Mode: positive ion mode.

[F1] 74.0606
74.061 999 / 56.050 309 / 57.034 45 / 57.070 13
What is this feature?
Tentative composition C3H8NO+. RT 24.2 min.
Assigned peaks: 74.061: C3H8NO+ (precursor) | 57.034: C3H5O+ (loss of NH3) | 56.050: C3H6N+ (loss of H2O)
Candidates for C3H7NO [M+H]+, with the chance of each: 0.15 2-aminoprop-2-en-1-ol, C=C(N)CO | 0.11 N-Methylacetamide, CNC(C)=O | 0.09 Propanamide, CCC(N)=O | 0.08 3-aminoprop-2-en-1-ol, NC=CCO | 0.07 Aminoacetone, CC(=O)CN | 0.50 not listed

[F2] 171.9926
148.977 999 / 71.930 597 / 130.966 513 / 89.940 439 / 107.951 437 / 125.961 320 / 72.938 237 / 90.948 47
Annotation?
Reads as inorganic or metal-containing ion. RT 24.2 min.

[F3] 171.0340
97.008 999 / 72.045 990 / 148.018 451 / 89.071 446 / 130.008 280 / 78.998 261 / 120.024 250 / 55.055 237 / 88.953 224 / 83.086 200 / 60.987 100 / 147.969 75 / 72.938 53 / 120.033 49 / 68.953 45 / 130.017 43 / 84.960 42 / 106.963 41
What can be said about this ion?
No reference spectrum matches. Formula: undetermined. Small ions: 55.055 C4H7+. RT 24.2 min.

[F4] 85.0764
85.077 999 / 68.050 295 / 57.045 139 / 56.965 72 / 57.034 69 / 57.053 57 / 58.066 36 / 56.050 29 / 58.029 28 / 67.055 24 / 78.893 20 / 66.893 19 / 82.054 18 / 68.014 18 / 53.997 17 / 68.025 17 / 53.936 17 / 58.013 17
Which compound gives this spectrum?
Likely formula C4H8N2 ([M+H]+, ion C4H9N2+). RT 24.2 min.
Assigned peaks: 85.077: C4H9N2+ (precursor) | 68.050: C4H6N+ (loss of NH3) | 58.066: C3H8N+ (loss of HCN) | 57.045: C2H5N2+ (loss of C2H4) | 56.050: C3H6N+ (loss of CH3N)

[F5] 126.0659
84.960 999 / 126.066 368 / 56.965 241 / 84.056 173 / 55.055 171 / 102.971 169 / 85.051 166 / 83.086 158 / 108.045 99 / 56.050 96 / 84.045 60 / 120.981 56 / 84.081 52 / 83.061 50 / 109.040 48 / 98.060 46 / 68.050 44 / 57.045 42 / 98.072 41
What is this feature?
Likely formula C5H7N3O ([M+H]+, ion C5H8N3O+). RT 24.2 min.

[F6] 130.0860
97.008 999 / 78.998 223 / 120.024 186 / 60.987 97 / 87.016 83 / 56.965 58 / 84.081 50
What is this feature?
Tentative composition C6H12NO2+. Some main peaks are unassigned, so the spectrum may be mixed. RT 24.2 min.

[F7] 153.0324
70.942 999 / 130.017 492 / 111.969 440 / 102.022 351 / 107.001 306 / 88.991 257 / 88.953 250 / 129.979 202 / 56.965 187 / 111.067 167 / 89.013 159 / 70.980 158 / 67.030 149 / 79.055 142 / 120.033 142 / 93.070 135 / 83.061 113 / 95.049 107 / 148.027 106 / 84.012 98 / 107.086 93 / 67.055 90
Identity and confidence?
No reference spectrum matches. Formula: undetermined. RT 24.2 min.

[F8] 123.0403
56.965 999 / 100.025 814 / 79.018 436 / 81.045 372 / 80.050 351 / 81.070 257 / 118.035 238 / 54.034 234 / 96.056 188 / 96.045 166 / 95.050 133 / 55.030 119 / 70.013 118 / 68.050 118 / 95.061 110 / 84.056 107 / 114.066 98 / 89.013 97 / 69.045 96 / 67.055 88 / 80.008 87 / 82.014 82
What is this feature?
Likely magnesium adduct ion: MgC4H7N2O+. This scan alone may not settle the call. RT 24.2 min.

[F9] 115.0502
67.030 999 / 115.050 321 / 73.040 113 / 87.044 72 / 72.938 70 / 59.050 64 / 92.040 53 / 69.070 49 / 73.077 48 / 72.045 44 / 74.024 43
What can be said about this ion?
Tentative composition C4H7N2O2+. RT 24.2 min.
Assigned peaks: 115.050: C4H7N2O2+ (precursor) | 74.024: C2H4NO2+ (loss of C2H3N) | 73.040: C2H5N2O+ (loss of C2H2O) | 72.045: C3H6NO+ (loss of HNCO) | 67.030: C3H3N2+ (loss of CH4O2) | 59.050: C3H7O+ (loss of CN2O)

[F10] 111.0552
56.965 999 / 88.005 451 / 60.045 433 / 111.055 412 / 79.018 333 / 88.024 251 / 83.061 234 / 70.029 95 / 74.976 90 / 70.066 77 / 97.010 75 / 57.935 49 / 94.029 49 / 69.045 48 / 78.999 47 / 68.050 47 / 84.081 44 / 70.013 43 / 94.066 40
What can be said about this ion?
Tentative composition C5H7N2O+. This scan alone may not settle the call. RT 24.2 min.

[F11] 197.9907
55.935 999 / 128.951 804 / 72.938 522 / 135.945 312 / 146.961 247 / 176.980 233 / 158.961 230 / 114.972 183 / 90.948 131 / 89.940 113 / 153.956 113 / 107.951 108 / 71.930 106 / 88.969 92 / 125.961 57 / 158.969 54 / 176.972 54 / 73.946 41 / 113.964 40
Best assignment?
Reads as inorganic or metal-containing ion. RT 24.2 min.

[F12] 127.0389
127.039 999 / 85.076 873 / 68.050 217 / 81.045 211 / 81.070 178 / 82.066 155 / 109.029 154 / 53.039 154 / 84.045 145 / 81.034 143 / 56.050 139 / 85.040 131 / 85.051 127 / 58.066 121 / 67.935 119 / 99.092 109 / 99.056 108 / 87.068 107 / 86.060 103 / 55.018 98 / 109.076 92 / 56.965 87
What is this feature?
Ion formula C6H7O3+; adduct and structure open. Some main peaks are unassigned, so the spectrum may be mixed. RT 24.2 min.

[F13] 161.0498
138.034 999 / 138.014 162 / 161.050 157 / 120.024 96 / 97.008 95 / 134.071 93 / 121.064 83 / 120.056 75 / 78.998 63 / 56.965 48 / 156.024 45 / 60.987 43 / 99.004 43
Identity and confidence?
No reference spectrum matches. Formula: undetermined. RT 24.2 min.

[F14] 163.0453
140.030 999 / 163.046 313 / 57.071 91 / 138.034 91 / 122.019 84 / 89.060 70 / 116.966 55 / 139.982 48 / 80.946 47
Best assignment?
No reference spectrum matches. Formula: undetermined. RT 24.3 min.

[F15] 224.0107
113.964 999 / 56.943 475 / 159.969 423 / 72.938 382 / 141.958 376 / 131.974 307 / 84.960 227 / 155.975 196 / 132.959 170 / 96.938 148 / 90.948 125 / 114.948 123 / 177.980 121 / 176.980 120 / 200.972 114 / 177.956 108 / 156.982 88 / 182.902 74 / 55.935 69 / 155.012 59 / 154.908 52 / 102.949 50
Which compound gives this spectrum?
Reads as inorganic or metal-containing ion. RT 24.3 min.

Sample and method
Sample origin: Arabidopsis thaliana
Acquired on: Q Exactive
This injection: extract: methanol-water (1:1); treatment: wounding; genotype: wild type (Col); method: C18 reverse phase, positive ESI, Q Exactive; material: leaves; time: 0 h after wounding; setting: ambient light
Data set: Athaliana WT mutant 0-6h positive mode
